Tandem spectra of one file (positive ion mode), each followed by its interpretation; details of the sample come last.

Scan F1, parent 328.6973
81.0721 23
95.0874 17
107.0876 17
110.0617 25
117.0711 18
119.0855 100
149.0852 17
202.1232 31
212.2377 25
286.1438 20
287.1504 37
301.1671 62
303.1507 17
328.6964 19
Low-mass fragments fit 117.0711 C9H9+, 110.0617 C6H8NO+, 95.0874 C7H11+. Eluted at 437 s.

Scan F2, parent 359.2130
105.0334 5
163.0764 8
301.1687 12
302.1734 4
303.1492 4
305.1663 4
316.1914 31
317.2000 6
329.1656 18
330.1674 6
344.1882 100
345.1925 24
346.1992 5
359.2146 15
Tentative formulas, best first: C24H27N2O+ (score 0.57, explains 70%). The first would be C24H26N2O as [M+H]+. Under C24H27N2O+: fragment formulas: 329.1656 C22H21N2O+, 317.2000 C22H25N2+, 305.1663 C20H21N2O+, 301.1687 C21H21N2+, 105.0334 C7H5O+. Eluted at 439 s.

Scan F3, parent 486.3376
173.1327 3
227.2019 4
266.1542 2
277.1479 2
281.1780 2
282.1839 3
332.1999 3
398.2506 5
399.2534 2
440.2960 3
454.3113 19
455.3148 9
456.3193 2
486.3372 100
Precursor loses CH4O to 454.3113, C2H6O to 440.2960. Eluted at 442 s.

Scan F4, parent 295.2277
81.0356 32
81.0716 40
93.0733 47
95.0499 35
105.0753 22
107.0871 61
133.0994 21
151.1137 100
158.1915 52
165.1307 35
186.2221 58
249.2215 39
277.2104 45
Ion C18H31O3+, likely [M+H]+ of C18H30O3; structure open. Some main peaks are unassigned, so the spectrum may be mixed. Eluted at 444 s.

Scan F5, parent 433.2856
176.1078 5 C11H14NO+
188.1073 11 C12H14NO+
190.1226 7 C12H16NO+
202.1228 15 C13H16NO+
218.1544 100 C14H20NO+
219.1576 17
230.1543 11 C15H20NO+
347.1760 95 C22H23N2O2+ (C6H14 lost)
348.1795 28
362.1997 79
363.2027 20
377.2229 63 C24H29N2O2+ (C4H8 lost)
378.2271 19
433.2851 37 precursor
Tentative composition C28H37N2O2+. Eluted at 447 s.

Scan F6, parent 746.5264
89.0609 3
133.0862 8 C6H13O3+
177.1122 4
227.2009 100 C14H27O2+
228.2044 16
271.2274 2
729.4996 3
746.5259 7 precursor
[M+NH4]+ of C36H72O14; probably CCCCCCCCCCCC(=O)OCCOCCOCCOCCOCCOCCOCCOCCOCCOCCOCCOCCO or a near isomer. Class: Fatty Acyls. Eluted at 448 s.
Chance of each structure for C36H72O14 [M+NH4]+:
CCCCCCCCCCCC(=O)OCCOCCOCCOCCOCCOCCOCCOCCOCCOCCOCCOCCO: 0.72
other: 0.28

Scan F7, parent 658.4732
89.0608 2
133.0860 5 C6H13O3+
177.1119 2
227.2009 100 C14H27O2+
228.2042 16
658.4724 2 precursor
[M+NH4]+ of C32H64O12; probably CCCCCCCCCCCC(=O)OCCOCCOCCOCCOCCOCCOCCOCCOCCOCCO or a near isomer. Class: Fatty Acyls. Eluted at 449 s.
Chance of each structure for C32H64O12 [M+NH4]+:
CCCCCCCCCCCC(=O)OCCOCCOCCOCCOCCOCCOCCOCCOCCOCCO: 0.75
other: 0.25

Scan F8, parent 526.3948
227.2009 100 C14H27O2+
228.2043 16
[M+NH4]+ of C26H52O9; probably CCCCCCCCCCCC(=O)OCCOCCOCCOCCOCCOCCOCCO or a near isomer. Class: Fatty Acyls. Eluted at 452 s.
Chance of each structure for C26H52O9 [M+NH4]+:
CCCCCCCCCCCC(=O)OCCOCCOCCOCCOCCOCCOCCO: 0.73
other: 0.27

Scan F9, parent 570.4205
89.0607 3
133.0863 5 C6H13O3+
227.2008 100 C14H27O2+
228.2030 15
255.2305 2
352.2259 2
[M+NH4]+ of C28H56O10; probably CCCCCCCCCCCC(=O)OCCOCCOCCOCCOCCOCCOCCOCCO or a near isomer. Eluted at 452 s.
Chance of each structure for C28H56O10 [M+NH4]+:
CCCCCCCCCCCC(=O)OCCOCCOCCOCCOCCOCCOCCOCCO: 0.75
other: 0.25

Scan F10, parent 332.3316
91.0551 66 C7H7+
92.0583 4
240.2690 100 C16H34N+ (C7H8 lost)
241.2725 17
332.3313 96 precursor
[M]+ of C23H42N; a weak lead is Benzyl-dimethyl-tetradecylammonium, CCCCCCCCCCCCCC[N+](C)(C)Cc1ccccc1 or something close to it. Class: Benzene and substituted derivatives. Eluted at 453 s.
Chance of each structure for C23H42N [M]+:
Benzyl-dimethyl-tetradecylammonium, CCCCCCCCCCCCCC[N+](C)(C)Cc1ccccc1: 0.58
other: 0.42

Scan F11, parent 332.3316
91.0552 65 C7H7+
92.0592 5
240.2684 100 C16H34N+ (C7H8 lost)
241.2724 15
332.3312 88 precursor
[M]+ of C23H42N; a weak lead is Benzyl-dimethyl-tetradecylammonium, CCCCCCCCCCCCCC[N+](C)(C)Cc1ccccc1 or something close to it. Class: Benzene and substituted derivatives. Eluted at 455 s.
Chance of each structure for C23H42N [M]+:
Benzyl-dimethyl-tetradecylammonium, CCCCCCCCCCCCCC[N+](C)(C)Cc1ccccc1: 0.58
other: 0.42

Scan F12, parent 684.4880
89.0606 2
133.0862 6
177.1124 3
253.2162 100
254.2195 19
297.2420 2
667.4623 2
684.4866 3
Tentative formulas, best first: C38H72NO5P2+ (score 0.08, explains 100%). Eluted at 460 s.

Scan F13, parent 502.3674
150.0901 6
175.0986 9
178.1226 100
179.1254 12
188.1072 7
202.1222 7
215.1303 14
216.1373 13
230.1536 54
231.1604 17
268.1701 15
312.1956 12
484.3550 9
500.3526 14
Tentative formulas, best first: C29H48N3O4+ (score 0.19, explains 100%). Eluted at 466 s.

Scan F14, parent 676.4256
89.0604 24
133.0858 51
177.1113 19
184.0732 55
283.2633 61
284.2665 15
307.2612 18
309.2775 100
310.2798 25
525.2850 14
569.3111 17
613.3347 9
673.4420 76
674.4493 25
Low-mass fragments fit 89.0604 C4H9O2+. Eluted at 477 s.

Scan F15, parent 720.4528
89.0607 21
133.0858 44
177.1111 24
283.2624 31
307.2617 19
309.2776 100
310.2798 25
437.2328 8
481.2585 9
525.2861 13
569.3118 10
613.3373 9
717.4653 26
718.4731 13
Low-mass fragments fit 89.0607 C4H9O2+. Eluted at 477 s.

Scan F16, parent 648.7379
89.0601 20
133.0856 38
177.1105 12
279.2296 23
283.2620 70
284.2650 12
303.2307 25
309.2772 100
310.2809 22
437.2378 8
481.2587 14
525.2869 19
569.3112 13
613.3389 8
Low-mass fragments fit 89.0601 C4H9O2+. Eluted at 480 s.

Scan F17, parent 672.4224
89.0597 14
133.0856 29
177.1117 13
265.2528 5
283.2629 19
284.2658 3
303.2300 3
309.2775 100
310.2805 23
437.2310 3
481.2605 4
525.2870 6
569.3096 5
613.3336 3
Low-mass fragments fit 89.0597 C4H9O2+. Tentative formulas, best first: C33H64NNaO9P+ (score 0.33, explains 94%). Eluted at 480 s.

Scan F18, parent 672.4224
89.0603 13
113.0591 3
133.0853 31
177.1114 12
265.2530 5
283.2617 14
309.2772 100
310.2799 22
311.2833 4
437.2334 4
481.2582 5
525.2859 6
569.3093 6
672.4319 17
Low-mass fragments fit 89.0603 C4H9O2+. Tentative formulas, best first: C33H64NNaO9P+ (score 0.29, explains 94%). Eluted at 481 s.

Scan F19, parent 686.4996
89.0601 3
133.0851 6 C6H13O3+
177.1114 2
255.2304 100 C16H31O2+
256.2334 19
686.4999 2 precursor
[M+NH4]+ of C34H68O12; a weak lead is CCCCCCCCCCCCCC(=O)OCCOCCOCCOCCOCCOCCOCCOCCOCCOCCO or something close to it. Eluted at 491 s.
Chance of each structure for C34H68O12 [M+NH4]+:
CCCCCCCCCCCCCC(=O)OCCOCCOCCOCCOCCOCCOCCOCCOCCOCCO: 0.63
other: 0.37

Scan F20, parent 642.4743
89.0602 2
133.0856 5 C6H13O3+
255.2307 100 C16H31O2+
256.2339 18
309.2770 3
[M+NH4]+ of C32H64O11; probably CCCCCCCCCCCCCC(=O)OCCOCCOCCOCCOCCOCCOCCOCCOCCO or a near isomer. Class: Fatty Acyls. Eluted at 493 s.
Chance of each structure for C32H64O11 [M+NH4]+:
CCCCCCCCCCCCCC(=O)OCCOCCOCCOCCOCCOCCOCCOCCOCCO: 0.73
other: 0.27

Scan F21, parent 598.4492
89.0601 3
133.0854 8 C6H13O3+
177.1126 2
255.2305 100 C16H31O2+
256.2346 19
305.2422 3
307.2619 3
309.2772 16 C20H37O2+
310.2812 5
[M+NH4]+ of C30H60O10; probably CCCCCCCCCCCCCC(=O)OCCOCCOCCOCCOCCOCCOCCOCCO or a near isomer. Class: Fatty Acyls. Eluted at 495 s.
Chance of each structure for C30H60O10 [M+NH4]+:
CCCCCCCCCCCCCC(=O)OCCOCCOCCOCCOCCOCCOCCOCCO: 0.73
other: 0.27

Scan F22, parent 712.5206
89.0605 3
133.0864 6 C6H13O3+
177.1126 3
281.2480 100 C18H33O2+
282.2517 20
283.2552 2
325.2744 2
695.4941 2
712.5208 4 precursor
Ion C36H74NO12+, likely [M+NH4]+ of C36H70O12; structure open. Class: Fatty Acyls. Eluted at 501 s.
Chance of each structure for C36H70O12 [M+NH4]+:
CCCCCCC=CCCCCCCCC(=O)OCCOCCOCCOCCOCCOCCOCCOCCOCCOCCO (in silico): 0.19
other: 0.81

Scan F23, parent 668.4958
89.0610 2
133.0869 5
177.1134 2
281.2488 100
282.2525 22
Tentative formulas, best first: C40H66N3O5+ (score 0.11, explains 94%). Eluted at 502 s.

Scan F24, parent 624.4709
89.0610 2
133.0869 4
281.2494 100 C18H33O2+
282.2529 20
477.9911 2
540.0084 6
558.0184 2
622.0317 56
Ion C32H66NO10+, likely [M+NH4]+ of C32H62O10; structure open. Class: Fatty Acyls. A better scan would help confirm this. Eluted at 504 s.
Chance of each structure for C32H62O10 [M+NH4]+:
CCCCCCC=CCCCCCCCC(=O)OCCOCCOCCOCCOCCOCCOCCOCCO (in silico): 0.17
other: 0.83

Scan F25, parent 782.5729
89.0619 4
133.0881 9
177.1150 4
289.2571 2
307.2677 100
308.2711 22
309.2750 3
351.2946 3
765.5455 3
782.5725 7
Tentative composition C44H81NO8P+. Another ion of the same compound would help confirm this. Some main peaks are unassigned, so the spectrum may be mixed. Eluted at 510 s.

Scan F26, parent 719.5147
133.0910 2
184.0793 3
283.2733 6 C17H35N2O+
284.2772 6
285.2801 3
307.2751 1
309.2890 47 C19H37N2O+
310.2923 11
311.2985 1
333.2908 3
334.2927 1
577.5380 3
719.5148 100 precursor
Tentatively the lipid SM 36:7;O2 (C41H71N2O6P, [M+H]+). Eluted at 532 s.

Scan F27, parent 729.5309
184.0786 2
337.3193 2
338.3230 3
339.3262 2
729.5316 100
Tentative composition C38H76NNaO8P+. The selected precursor is its M+1 isotope peak. Eluted at 572 s.

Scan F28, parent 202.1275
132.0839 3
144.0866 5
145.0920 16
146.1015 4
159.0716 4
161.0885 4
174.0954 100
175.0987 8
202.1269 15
Precursor loses C2H4 to 174.0954. Tentative formulas, best first: C10H20NOS+ (score 0.56, explains 82%). The first would be C10H19NOS as [M+H]+. Under C10H20NOS+: main product ions: 174.0954 C8H16NOS+, 146.1015 C7H16NS+. Eluted at 602 s.

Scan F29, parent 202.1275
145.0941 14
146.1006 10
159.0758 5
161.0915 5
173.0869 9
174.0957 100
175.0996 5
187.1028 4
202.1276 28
Precursor loses C2H4 to 174.0957. Tentative formulas, best first: C10H20NOS+ (score 0.37, explains 63%). Eluted at 607 s.

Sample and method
Source given for the study: food metagenome
Mass spectrometer: maXis
Method: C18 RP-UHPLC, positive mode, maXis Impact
Extract: ethanol
Dataset: GFOP - Food - Plate8 normalLQ
MassIVE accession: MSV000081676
